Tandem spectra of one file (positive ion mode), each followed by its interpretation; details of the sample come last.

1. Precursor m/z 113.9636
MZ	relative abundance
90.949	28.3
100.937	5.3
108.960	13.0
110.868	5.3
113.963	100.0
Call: Probably not a sample metabolite as such: iron adduct ion, FeC2H4NO+. This scan alone may not settle the call. Estimated probability 0.94. It comes off at 12.7 min.

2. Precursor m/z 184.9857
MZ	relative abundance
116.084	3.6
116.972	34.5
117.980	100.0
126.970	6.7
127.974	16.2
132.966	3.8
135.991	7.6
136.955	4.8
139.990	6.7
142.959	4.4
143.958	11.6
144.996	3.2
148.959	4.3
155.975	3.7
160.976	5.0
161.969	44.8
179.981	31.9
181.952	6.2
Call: Reads as inorganic or metal-containing ion. Estimated probability 0.80. It comes off at 12.8 min.

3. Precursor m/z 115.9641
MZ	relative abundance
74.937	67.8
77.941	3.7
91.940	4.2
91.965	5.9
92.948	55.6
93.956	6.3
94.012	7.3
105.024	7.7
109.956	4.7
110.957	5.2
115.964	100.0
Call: Reads as inorganic or metal-containing ion. Estimated probability 0.80. It comes off at 12.9 min.

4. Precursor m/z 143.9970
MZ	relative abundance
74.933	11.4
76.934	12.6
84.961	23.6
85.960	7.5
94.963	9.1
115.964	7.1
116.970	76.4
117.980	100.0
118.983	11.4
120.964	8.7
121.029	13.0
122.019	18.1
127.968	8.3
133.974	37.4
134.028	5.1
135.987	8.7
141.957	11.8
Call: Reads as inorganic or metal-containing ion. Estimated probability 0.80. It comes off at 12.9 min.

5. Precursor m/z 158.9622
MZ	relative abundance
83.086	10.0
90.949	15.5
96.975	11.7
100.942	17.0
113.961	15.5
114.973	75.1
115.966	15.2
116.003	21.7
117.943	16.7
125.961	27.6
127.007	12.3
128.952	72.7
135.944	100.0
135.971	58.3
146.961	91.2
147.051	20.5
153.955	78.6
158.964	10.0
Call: Reads as inorganic or metal-containing ion. Estimated probability 0.80. It comes off at 12.9 min.

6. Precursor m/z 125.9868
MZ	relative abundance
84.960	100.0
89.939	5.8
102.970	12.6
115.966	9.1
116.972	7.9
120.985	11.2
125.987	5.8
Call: Reads as inorganic or metal-containing ion. Estimated probability 0.80. It comes off at 12.9 min.

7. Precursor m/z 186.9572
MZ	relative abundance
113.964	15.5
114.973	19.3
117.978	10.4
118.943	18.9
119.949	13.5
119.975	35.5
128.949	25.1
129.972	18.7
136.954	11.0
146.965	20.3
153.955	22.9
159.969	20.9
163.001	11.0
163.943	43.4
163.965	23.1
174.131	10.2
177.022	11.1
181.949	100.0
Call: Reads as inorganic or metal-containing ion. Estimated probability 0.80. It comes off at 12.9 min.

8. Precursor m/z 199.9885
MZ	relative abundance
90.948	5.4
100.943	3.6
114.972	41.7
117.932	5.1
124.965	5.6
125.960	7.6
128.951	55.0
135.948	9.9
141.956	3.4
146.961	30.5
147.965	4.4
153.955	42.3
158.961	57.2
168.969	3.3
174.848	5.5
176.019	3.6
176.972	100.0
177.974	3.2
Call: Reads as inorganic or metal-containing ion. Estimated probability 0.80. It comes off at 13.0 min.

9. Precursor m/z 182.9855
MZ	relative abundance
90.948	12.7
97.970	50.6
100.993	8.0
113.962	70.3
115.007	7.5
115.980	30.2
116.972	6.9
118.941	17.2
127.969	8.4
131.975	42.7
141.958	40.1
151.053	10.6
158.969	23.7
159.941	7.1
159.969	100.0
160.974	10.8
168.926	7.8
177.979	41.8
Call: Reads as inorganic or metal-containing ion. Estimated probability 0.80. It comes off at 13.0 min.

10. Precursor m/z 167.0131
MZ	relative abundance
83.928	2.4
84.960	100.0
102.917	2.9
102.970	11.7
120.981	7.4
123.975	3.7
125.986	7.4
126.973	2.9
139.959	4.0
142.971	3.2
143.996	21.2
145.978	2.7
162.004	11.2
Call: Reads as inorganic or metal-containing ion. Estimated probability 0.80. It comes off at 13.0 min.

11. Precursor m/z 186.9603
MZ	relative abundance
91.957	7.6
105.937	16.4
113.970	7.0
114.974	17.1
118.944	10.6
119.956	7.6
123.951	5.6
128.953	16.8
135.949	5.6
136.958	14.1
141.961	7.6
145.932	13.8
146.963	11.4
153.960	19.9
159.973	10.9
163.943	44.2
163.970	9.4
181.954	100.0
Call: Reads as inorganic or metal-containing ion. Estimated probability 0.80. It comes off at 13.0 min.

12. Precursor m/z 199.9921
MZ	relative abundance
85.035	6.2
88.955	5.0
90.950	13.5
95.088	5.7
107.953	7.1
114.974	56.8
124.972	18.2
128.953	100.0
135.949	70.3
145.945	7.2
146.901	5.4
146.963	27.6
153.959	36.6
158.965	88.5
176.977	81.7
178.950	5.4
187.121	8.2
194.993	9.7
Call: Reads as inorganic or metal-containing ion. Estimated probability 0.80. It comes off at 13.0 min.

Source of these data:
Instrument: maXis
Run type: blank
Study: AMG 500 09202016
Keywords: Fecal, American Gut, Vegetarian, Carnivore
